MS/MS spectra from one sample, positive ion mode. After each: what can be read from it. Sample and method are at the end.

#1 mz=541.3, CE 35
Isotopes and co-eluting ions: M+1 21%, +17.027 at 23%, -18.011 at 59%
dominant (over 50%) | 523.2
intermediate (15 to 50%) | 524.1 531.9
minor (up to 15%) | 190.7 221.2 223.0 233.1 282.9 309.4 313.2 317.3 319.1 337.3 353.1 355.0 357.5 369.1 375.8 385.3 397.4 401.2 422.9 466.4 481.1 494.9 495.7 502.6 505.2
Tentative composition C25H42NaO11+. The call may need more than this one scan. Eluted at 3404 s.

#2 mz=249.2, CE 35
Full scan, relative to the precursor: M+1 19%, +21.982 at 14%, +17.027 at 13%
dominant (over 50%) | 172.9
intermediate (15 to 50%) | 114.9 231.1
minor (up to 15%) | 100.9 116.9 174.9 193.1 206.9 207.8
Tentative composition C13H29O4+. The call may need more than this one scan. Eluted at 3406 s.

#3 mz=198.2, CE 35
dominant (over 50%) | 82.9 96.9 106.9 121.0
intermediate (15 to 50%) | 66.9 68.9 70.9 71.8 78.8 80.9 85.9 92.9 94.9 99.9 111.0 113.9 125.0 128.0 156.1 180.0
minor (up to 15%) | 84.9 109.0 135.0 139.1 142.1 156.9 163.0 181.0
Tentative composition C12H24NO+. The call may need more than this one scan. Eluted at 3407 s.

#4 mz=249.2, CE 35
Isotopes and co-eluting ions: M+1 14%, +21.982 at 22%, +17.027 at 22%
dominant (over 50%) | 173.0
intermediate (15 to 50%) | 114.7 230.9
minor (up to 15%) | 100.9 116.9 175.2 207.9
Tentative composition C13H29O4+. The call may need more than this one scan. Eluted at 3412 s.

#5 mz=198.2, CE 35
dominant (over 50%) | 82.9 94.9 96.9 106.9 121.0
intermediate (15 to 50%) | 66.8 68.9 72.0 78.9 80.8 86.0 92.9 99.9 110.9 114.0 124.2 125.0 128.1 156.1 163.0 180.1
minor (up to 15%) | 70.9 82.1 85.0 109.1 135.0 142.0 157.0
Tentative composition C12H24NO+. The call may need more than this one scan. Eluted at 3429 s.

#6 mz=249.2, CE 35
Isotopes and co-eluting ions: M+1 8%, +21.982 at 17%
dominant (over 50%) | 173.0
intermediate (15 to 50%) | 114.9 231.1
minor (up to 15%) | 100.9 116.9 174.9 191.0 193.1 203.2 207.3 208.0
Tentative composition C13H29O4+. The call may need more than this one scan. Eluted at 3438 s.

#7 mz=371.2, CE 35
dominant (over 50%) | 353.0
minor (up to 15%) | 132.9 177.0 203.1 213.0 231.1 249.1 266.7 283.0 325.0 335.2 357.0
Tentative composition C19H31O7+. The call may need more than this one scan. Eluted at 3454 s.

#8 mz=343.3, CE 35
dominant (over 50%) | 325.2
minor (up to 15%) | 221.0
Tentative composition C20H39O2S+. The call may need more than this one scan. Eluted at 3454 s.

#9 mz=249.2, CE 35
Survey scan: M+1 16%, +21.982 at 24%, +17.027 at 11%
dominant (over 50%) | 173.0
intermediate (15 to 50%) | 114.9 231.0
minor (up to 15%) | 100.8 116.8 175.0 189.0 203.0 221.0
Tentative composition C13H29O4+. The call may need more than this one scan. Eluted at 3463 s.

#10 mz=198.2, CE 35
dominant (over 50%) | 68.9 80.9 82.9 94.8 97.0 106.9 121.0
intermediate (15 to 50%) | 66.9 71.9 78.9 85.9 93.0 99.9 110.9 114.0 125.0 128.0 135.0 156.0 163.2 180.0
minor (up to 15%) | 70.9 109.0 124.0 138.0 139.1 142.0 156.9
Tentative composition C12H24NO+. The call may need more than this one scan. Eluted at 3464 s.

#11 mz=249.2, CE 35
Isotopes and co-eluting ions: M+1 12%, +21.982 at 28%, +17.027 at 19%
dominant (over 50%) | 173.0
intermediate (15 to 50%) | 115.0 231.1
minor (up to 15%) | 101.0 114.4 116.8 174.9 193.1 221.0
Tentative composition C13H29O4+. The call may need more than this one scan. Eluted at 3470 s.

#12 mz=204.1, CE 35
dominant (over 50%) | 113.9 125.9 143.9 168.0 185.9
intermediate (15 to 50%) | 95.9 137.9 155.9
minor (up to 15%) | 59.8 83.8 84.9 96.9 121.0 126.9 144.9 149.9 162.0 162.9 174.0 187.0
Tentative composition C8H14NO5+. The call may need more than this one scan. Eluted at 3483 s.

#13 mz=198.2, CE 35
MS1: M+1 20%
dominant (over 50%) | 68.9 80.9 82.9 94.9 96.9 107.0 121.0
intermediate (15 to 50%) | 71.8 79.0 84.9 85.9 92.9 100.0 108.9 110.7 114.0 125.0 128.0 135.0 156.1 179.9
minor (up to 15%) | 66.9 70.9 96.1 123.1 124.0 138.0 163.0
Tentative composition C12H24NO+. The call may need more than this one scan. Eluted at 3486 s.

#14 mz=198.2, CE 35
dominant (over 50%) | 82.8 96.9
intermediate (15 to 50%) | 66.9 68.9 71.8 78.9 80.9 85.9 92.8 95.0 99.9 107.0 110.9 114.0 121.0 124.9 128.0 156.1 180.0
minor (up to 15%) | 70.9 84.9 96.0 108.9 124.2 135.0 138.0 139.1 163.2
Tentative composition C12H24NO+. The call may need more than this one scan. Eluted at 3492 s.

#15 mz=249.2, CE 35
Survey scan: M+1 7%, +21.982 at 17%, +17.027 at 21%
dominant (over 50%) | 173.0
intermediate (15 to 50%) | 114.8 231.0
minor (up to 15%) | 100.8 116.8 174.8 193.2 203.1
Tentative composition C13H29O4+. The call may need more than this one scan. Eluted at 3496 s.

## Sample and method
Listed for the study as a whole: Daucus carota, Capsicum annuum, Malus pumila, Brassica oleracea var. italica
MS platform: LTQ-FT (Thermo Fisher Scientific)
Sample: isolate: KDRI2022_SE62_KP014; tissue: fruit; organism: Cucurbita maxima
Project: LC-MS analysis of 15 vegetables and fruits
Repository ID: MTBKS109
